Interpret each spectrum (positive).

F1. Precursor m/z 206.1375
99.099:6 102.056:6[C4H8NO2+] 121.085:5[C5H13O3+] 170.119:10[C9H16NO2+] 171.120:4 177.109:6 188.129:7[C9H18NO3+] 204.066:3 206.137:100[C9H20NO4+ precursor]
Assignment: Tentatively Dexpanthenol, CC(C)(CO)C(O)C(=O)NCCCO (C9H19NO4, [M+H]+). Observed at 4.8 min.
Structure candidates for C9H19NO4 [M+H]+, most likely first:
0.53 Dexpanthenol, CC(C)(CO)C(O)C(=O)NCCCO
0.47 none of these

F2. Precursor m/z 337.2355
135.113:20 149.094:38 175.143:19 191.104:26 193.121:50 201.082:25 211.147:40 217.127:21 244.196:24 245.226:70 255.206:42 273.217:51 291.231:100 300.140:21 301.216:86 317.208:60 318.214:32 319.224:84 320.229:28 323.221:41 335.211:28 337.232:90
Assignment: Mass differences fit H2O to 319.224, 2 H2O to 301.216, CH2O2 to 291.231, CH2O2 + H2O to 273.217. Tentative formulas, best first: C20H33O4+ (49% of fragment height); C18H34NaO4+ (81% of fragment height). Assuming C20H33O4+: assigned ions: 323.221 C19H31O4+, 319.224 C20H31O3+, 301.216 C20H29O2+, 291.231 C19H31O2+, 245.226 C18H29+, 193.121 C12H17O2+, 191.104 C12H15O2+. Observed at 4.8 min.

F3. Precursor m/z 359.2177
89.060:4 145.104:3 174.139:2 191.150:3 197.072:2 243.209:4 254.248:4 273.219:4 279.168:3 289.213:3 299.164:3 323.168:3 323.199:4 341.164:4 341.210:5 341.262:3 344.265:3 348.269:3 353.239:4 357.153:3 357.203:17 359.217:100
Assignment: Ion formula probably C20H32NaO4+. A better scan would help confirm this. Observed at 4.8 min.

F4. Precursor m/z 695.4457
87.035:5 89.061:5 133.087:7 168.104:6 193.053:12 195.069:6 237.072:13 274.178:5 294.238:5 299.114:5[C14H19O7+] 318.191:7 341.209:6 357.202:56 358.205:18 359.217:100[C20H32NaO4+] 360.226:10 361.230:7[C20H34NaO4+] 375.210:5 385.091:5[C18H18NaO8+] 398.227:9 400.242:11 693.431:6
Assignment: Ion formula probably C40H64NaO8+. A better scan would help confirm this. Observed at 4.8 min.

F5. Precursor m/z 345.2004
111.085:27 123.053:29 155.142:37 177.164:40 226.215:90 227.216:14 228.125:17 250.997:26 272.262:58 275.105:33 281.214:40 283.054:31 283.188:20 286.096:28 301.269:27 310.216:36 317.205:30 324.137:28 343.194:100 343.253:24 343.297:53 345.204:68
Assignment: Ion formula probably C19H30NaO4+. This ion alone may not settle the call. Much of the strong signal is not assigned to this ion. Observed at 4.8 min.

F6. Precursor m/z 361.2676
226.215:100[C14H28NO+] 227.219:11 361.270:10[C18H37N2O5+ precursor]
Assignment: Ion formula probably C18H37N2O5+. A better scan would help confirm this. Observed at 4.8 min.
Structure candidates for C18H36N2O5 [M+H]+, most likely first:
0.28 CCCCCCCCCCCC(=O)NCCN(CC(=O)O)C(O)CO
0.72 none of these

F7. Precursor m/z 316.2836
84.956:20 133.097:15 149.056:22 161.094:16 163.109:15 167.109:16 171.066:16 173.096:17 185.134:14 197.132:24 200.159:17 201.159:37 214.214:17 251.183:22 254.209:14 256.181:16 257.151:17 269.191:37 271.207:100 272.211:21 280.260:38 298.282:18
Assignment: Ion formula probably C18H38NO3+. A better scan would help confirm this. Much of the strong signal is not assigned to this ion. Observed at 4.9 min.

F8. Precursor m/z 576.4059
89.061:13[C4H9O2+] 133.086:10[C6H13O3+] 193.049:14[C10H9O4+] 219.125:10 221.138:6[C10H21O5+] 228.075:5 243.119:10[C19H15+] 272.150:7[C13H22NO5+] 287.147:19[C14H23O6+] 292.098:5 319.783:6 356.273:7 399.291:7 400.303:26[C22H42NO5+] 407.208:13 408.218:70[C18H34NO9+] 409.224:18 444.324:11 489.355:8 574.298:5 574.393:5 576.406:100[C30H58NO9+ precursor]
Assignment: Ion formula probably C30H58NO9+. This spectrum alone may not be enough to confirm it. Observed at 4.9 min.

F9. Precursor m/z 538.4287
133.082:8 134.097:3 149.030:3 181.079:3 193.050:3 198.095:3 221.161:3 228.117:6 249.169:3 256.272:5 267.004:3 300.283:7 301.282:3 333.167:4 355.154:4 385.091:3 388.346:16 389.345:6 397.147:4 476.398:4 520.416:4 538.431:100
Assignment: Ion formula probably C28H60NO8+. A better scan would help confirm this. Observed at 4.9 min.

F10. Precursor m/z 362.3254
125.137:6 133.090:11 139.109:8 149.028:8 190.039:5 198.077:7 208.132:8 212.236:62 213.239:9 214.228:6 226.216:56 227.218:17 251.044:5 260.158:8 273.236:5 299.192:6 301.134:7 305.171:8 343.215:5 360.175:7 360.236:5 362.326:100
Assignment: Ion formula probably C20H44NO4+. A better scan would help confirm this. Observed at 4.9 min.

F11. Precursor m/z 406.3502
143.084:1 147.080:1 160.035:1 212.237:37[C14H30N+] 213.240:5 254.242:1 256.256:2 259.156:1 334.315:1 406.352:100[C22H48NO5+ precursor]
Assignment: Ion C22H48NO5+, likely [M+H]+ of C22H47NO5; structure open. Observed at 4.9 min.
Structure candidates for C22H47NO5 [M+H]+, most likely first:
0.23 CCCCCCCCCCCCNCCOCCOCCOCCOCCO (in silico)
0.77 none of these

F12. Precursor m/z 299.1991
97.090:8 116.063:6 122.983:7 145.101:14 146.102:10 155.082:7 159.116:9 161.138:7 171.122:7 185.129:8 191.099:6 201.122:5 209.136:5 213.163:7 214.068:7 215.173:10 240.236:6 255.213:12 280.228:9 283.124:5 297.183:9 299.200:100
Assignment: Ion formula probably C20H27O2+. Observed at 5.0 min.

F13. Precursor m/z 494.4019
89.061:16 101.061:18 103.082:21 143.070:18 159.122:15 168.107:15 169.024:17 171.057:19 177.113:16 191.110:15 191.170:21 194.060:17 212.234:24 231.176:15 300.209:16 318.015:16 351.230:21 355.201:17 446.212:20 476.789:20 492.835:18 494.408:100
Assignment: Ion formula probably C26H56NO7+. A better scan would help confirm this. Much of the strong signal is not assigned to this ion. Observed at 5.0 min.

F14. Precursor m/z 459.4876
89.060:3 125.082:3 161.077:2 168.045:3 176.065:2 221.097:3 226.251:3 230.051:2 230.247:100[C14H32NO+] 231.250:16 232.256:3 235.143:3 266.217:3 285.178:3 295.202:3 295.688:3 393.161:2 420.798:4 437.181:5 453.826:4 457.261:2 459.487:32[C28H63N2O2+ precursor]
Assignment: Ion formula probably C28H63N2O2+. Observed at 5.0 min.

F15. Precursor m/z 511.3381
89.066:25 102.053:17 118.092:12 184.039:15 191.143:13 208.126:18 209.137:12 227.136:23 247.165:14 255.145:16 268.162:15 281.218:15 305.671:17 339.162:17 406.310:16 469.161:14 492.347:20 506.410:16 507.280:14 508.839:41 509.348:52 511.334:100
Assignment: Ion formula probably C30H48NaO5+. This ion alone may not settle the call. Much of the strong signal is not assigned to this ion. Observed at 5.0 min.

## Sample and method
Organism or sample type: Homo sapiens
Acquired on: maXis
Study design: Skin swab extracts from human subjects, including lesions, were analysed by LC-MS/MS for untargeted metabolomics. Swabs were arranged on two plates, with blanks, pooled QCs, saline and lotion controls.
Preparation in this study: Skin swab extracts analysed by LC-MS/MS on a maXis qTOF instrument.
Material: skin swab extract
Dataset: skin swabs
Accession: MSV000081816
